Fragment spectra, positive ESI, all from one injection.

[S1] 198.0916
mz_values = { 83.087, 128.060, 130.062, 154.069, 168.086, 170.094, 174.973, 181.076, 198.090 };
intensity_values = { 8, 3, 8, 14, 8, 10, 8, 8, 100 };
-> Best ion formula, uncertain: C13H12NO+. Observed at 3.5 min.

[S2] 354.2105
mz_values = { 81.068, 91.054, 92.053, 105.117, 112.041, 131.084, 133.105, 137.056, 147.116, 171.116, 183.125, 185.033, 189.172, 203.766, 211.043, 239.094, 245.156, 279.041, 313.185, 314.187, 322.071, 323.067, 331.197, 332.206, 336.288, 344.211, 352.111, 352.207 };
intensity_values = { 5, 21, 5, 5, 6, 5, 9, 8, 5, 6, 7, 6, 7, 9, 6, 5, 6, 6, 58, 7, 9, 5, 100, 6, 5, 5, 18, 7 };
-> Best ion formula, uncertain: C15H32NO8+. The call may need more than this one scan. Some main peaks are unassigned, so the spectrum may be mixed. Observed at 3.6 min.

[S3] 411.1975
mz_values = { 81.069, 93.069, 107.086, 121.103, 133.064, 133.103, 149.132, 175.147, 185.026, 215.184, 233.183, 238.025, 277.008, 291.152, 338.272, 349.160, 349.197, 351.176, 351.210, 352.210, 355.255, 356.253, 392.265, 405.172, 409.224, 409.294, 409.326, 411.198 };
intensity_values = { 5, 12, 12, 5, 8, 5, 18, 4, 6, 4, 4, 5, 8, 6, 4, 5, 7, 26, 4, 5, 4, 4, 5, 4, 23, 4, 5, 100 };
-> The ion is C19H32NaO8+. A better scan would help confirm this. Observed at 3.6 min.

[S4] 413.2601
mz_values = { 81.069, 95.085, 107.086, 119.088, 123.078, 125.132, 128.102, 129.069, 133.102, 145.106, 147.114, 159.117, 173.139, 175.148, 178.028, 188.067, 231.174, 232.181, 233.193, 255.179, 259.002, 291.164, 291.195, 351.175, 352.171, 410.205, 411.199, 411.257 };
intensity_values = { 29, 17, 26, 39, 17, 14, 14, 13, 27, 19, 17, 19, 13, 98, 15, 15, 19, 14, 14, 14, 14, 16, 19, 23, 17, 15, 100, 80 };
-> Low-mass fragments fit 173.139 C7H17N4O+, 159.117 C12H15+, 133.102 C10H13+, 129.069 C10H9+, 125.132 C9H17+, 107.086 C8H11+, 95.085 C7H11+. Observed at 3.6 min.

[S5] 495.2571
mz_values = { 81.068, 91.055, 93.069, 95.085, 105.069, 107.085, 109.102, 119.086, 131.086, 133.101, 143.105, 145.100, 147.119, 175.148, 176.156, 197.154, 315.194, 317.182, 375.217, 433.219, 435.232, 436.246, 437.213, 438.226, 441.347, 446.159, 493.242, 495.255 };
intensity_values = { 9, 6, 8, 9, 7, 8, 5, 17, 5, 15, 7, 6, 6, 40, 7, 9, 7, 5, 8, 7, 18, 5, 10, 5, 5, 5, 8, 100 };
label = ["", "C7H7+", "C7H9+", "C7H11+", "C8H9+", "C8H11+", "C8H13+", "C9H11+", "C10H11+", "C10H13+", "", "", "", "C13H19+", "C13H20+•", "C12H21O2+", "C18H28NaO3+", "", "C22H31O5+", "", "C22H36NaO7+ (loss of C2H4O2)", "C24H36O7+•", "C21H34NaO8+ (loss of C3H6O)", "", "", "", "", "C24H40NaO9+ (precursor)"]
-> Best ion formula, uncertain: C24H40NaO9+. A better scan would help confirm this. Observed at 3.6 min.

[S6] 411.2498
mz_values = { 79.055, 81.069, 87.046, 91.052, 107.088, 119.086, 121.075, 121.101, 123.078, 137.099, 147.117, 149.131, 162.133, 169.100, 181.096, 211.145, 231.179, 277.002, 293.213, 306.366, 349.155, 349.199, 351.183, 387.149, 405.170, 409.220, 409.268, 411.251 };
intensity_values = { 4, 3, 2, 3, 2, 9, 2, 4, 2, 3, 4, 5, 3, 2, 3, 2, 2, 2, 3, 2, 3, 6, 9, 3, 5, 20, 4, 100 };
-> Best ion formula, uncertain: C24H36NaO4+. A better scan would help confirm this. Observed at 3.6 min.

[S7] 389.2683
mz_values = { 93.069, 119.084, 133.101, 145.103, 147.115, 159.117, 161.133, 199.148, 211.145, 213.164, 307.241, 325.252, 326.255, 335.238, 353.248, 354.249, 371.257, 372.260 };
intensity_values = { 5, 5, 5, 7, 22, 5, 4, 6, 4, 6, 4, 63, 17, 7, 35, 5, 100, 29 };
label = ["C7H9+", "C9H11+", "C10H13+", "", "", "C12H15+", "C12H17+", "C15H19+", "", "C16H21+", "C23H31+ (loss of CH6O4)", "C23H33O+ (loss of CH2O2 + H2O)", "", "C24H31O+ (loss of 3 H2O)", "C24H33O2+ (loss of 2 H2O)", "", "C24H35O3+ (loss of H2O)", ""]
-> [M+H]+ of C24H36O4; a weak lead is 3,12-Diketocholanic acid, CC(CCC(=O)O)C1CCC2C3CCC4CC(=O)CCC4(C)C3CC(=O)C12C or something close to it. Likely class: Steroids and steroid derivatives. Observed at 3.7 min.
Ranked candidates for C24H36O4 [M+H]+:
3,12-Diketocholanic acid, CC(CCC(=O)O)C1CCC2C3CCC4CC(=O)CCC4(C)C3CC(=O)C12C (0.32)
7,12-Dioxo-5beta-cholan-24-oic acid, CC(CCC(=O)O)C1CCC2C3C(=O)CC4CCCCC4(C)C3CC(=O)C12C (0.05)
something else (0.63)

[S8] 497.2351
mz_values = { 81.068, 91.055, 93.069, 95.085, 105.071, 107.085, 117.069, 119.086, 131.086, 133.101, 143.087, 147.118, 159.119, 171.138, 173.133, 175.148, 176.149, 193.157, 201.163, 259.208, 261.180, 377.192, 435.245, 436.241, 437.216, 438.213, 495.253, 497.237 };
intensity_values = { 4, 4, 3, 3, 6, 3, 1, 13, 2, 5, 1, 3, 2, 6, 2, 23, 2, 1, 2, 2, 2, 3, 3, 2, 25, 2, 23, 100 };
label = ["", "C7H7+", "C7H9+", "C7H11+", "C8H9+", "C8H11+", "C9H9+", "C9H11+", "C10H11+", "C10H13+", "", "", "", "C10H19O2+", "C13H17+", "C13H19+", "", "", "C15H21+", "", "", "C19H30NaO6+", "", "", "", "", "", "C23H38NaO10+ (precursor)"]
-> Best ion formula, uncertain: C23H38NaO10+. Observed at 3.7 min.

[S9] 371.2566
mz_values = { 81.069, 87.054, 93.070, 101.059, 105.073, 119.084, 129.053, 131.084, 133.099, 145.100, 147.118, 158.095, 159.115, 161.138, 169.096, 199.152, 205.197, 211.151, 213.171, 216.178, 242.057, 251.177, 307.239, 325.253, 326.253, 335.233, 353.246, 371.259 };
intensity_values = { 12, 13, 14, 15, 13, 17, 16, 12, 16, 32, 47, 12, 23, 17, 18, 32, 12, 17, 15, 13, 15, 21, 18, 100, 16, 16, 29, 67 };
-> Best ion formula, uncertain: C24H35O3+. A better scan would help confirm this. Some main peaks are unassigned, so the spectrum may be mixed. Observed at 3.7 min.

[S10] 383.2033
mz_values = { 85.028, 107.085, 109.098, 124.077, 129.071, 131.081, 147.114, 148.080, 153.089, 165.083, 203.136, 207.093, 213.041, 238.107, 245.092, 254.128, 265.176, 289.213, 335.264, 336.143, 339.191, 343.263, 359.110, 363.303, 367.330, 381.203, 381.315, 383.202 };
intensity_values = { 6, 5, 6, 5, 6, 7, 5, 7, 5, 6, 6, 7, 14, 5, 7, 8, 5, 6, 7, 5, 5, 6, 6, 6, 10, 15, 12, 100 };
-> Low-mass fragments fit 131.081 C5H11N2O2+, 107.085 C8H11+, 85.028 C4H5O2+. Observed at 3.7 min.

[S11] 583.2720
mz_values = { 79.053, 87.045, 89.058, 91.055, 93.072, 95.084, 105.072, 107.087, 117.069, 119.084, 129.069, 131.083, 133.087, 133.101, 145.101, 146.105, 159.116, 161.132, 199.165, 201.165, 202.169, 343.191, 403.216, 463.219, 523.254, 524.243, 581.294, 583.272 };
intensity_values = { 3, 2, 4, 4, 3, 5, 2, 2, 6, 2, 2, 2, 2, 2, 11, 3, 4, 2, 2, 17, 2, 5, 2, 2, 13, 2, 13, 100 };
label = ["", "", "", "C7H7+", "", "C7H11+", "", "", "C9H9+", "", "C10H9+", "", "", "C10H13+", "C11H13+", "", "C12H15+", "C12H17+", "", "C15H21+", "", "", "C16H35O11+", "C21H35O11+", "C27H39O10+ (loss of H5NaO2)", "", "", "C27H44NaO12+ (precursor)"]
-> Best ion formula, uncertain: C27H44NaO12+. A better scan would help confirm this. Observed at 3.8 min.

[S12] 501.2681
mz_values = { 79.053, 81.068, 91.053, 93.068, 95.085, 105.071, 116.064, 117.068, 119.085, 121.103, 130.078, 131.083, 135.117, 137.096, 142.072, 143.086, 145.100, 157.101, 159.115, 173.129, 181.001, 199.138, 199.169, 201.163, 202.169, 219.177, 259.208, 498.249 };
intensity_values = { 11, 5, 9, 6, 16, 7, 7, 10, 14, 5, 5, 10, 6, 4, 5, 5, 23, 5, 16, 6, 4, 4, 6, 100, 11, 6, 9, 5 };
label = ["C6H7+", "", "", "", "C7H11+", "", "", "", "C9H11+", "", "", "", "C10H15+", "C9H13O+", "", "", "C11H13+", "C12H13+", "", "", "", "", "C12H23O2+", "C15H21+", "", "", "", ""]
-> Best ion formula, uncertain: C25H41O10+. A better scan would help confirm this. Observed at 3.8 min.

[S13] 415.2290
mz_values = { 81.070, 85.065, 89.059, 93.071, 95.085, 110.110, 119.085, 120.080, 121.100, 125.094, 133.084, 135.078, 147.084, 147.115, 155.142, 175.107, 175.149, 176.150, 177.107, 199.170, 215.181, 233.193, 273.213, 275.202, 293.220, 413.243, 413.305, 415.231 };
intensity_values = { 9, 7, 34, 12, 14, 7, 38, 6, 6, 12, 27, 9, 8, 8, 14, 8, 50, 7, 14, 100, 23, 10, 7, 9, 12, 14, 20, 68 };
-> Low-mass fragments fit 120.080 C8H10N+, 119.085 C9H11+, 95.085 C7H11+, 93.071 C7H9+, 89.059 C4H9O2+, 85.065 C5H9O+, 81.070 C6H9+. Observed at 3.8 min.

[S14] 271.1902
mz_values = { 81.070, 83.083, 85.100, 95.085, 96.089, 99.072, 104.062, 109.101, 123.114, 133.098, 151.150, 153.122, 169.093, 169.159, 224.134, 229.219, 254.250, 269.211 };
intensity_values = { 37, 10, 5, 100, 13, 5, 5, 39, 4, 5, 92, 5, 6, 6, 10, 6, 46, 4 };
label = ["C6H9+", "", "C6H13+", "C7H11+", "", "", "", "C8H13+", "", "", "", "", "", "C11H21O+", "", "", "", ""]
-> Likely formula C15H26O4 ([M+H]+, ion C15H27O4+). A better scan would help confirm this. Observed at 3.9 min.

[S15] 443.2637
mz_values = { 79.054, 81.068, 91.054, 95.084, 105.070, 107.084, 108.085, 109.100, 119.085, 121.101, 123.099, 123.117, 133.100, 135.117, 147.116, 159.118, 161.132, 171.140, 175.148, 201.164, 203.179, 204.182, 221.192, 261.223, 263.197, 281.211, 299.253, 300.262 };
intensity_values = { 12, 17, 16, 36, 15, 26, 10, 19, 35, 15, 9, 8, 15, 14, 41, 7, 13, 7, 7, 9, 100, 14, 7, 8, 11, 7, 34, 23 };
label = ["C6H7+", "", "C7H7+", "", "C8H9+", "", "", "C8H13+", "C9H11+", "C9H13+", "", "C9H15+", "C10H13+", "C10H15+", "C11H15+", "", "C12H17+", "", "C13H19+", "C15H21+", "C15H23+", "", "", "C18H29O+", "", "C17H29O3+", "", ""]
-> Best ion formula, uncertain: C23H39O8+. A better scan would help confirm this. Observed at 4.0 min.

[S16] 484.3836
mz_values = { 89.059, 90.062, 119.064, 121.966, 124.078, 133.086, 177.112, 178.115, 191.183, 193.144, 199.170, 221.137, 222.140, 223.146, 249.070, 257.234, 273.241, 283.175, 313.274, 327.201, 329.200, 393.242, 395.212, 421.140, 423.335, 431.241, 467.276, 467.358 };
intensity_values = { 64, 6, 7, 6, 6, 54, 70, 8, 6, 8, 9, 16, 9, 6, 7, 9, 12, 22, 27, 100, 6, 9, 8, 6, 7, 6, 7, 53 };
label = ["C4H9O2+", "", "", "", "", "C6H13O3+", "C8H17O4+", "", "", "C9H21O4+", "C12H23O2+", "C10H21O5+", "", "", "", "", "", "C12H27O7+", "", "C14H31O8+", "", "", "", "", "", "", "", "C24H51O8+ (loss of NH3)"]
-> Best ion formula, uncertain: C24H54NO8+. Observed at 4.0 min.
Ranked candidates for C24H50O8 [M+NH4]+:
CCCCCCCCCCOCCOCCOCCOCCOCCOCCOCCO (0.31)
something else (0.69)

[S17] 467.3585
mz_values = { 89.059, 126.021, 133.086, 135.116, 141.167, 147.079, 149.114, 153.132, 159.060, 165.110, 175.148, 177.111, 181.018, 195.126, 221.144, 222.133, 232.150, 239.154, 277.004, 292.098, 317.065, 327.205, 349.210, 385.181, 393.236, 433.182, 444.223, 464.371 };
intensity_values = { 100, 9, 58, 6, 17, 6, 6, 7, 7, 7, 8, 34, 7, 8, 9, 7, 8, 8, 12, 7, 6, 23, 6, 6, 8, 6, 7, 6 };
label = ["C4H9O2+", "", "C6H13O3+", "", "", "", "", "", "", "", "C13H19+", "", "", "", "", "", "", "", "", "", "", "", "", "", "", "", "", ""]
-> Likely formula C24H50O8 ([M+H]+, ion C24H51O8+). Observed at 4.0 min.
Ranked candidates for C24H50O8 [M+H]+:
CCCCCCCCCCOCCOCCOCCOCCOCCOCCOCCO (0.21)
OCCOCCOCCOCCCCCCCCCCCCOCCOCCOCCO (0.09)
CCCCCCCCCCC(O)COCCOCCOCCOCCOCCOCCO (0.05)
something else (0.65)

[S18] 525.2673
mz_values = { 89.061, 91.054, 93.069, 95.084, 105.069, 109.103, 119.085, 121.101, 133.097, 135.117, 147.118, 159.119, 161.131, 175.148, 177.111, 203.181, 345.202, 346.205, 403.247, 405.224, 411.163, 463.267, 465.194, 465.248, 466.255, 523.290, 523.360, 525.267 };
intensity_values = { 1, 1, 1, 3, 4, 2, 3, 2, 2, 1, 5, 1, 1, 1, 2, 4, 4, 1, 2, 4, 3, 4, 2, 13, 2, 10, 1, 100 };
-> Precursor loses C6H12O6 to 345.202. Low-mass fragments fit 135.117 C10H15+, 121.101 C9H13+, 119.085 C9H11+, 105.069 C8H9+, 93.069 C7H9+, 91.054 C7H7+. Observed at 4.1 min.

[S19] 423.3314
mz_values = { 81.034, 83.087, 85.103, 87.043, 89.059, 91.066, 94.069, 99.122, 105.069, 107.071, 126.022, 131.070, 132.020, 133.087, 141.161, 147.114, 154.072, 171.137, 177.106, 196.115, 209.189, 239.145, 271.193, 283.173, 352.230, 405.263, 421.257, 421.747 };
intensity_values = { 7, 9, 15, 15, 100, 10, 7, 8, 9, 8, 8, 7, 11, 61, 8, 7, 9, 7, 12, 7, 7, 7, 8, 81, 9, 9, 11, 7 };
label = ["C5H5O+", "", "", "C4H7O2+", "C4H9O2+", "", "", "", "C8H9+", "C4H11O3+", "", "C6H11O3+", "", "C6H13O3+", "", "", "", "C10H19O2+", "", "", "C14H25O+", "", "", "C12H27O7+", "", "", "", ""]
-> Likely formula C22H46O7 ([M+H]+, ion C22H47O7+). Observed at 4.1 min.
Ranked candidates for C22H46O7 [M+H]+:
CCCCCCCCCCOCCOCCOCCOCCOCCOCCO (0.25)
CCCCCCC(CCC)OCCOCCOCCOCCOCCOCCO (0.11)
CCCCCCCCCCC(O)COCCOCCOCCOCCOCCO (0.07)
CCCCCC(CCCC)OCCOCCOCCOCCOCCOCCO (0.04)
CCCCCOCCOCCOCCOCCOCCOCCOCC(C)CC (0.04)
something else (0.49)

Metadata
Species: Homo sapiens
Instrument: maXis
Extract: 90% ethanol
Method: RP C18 LC-MS/MS positive, maXis qTOF
Material: feces (swab extract)
Title: AMG 500 antibiotics 09222016
MassIVE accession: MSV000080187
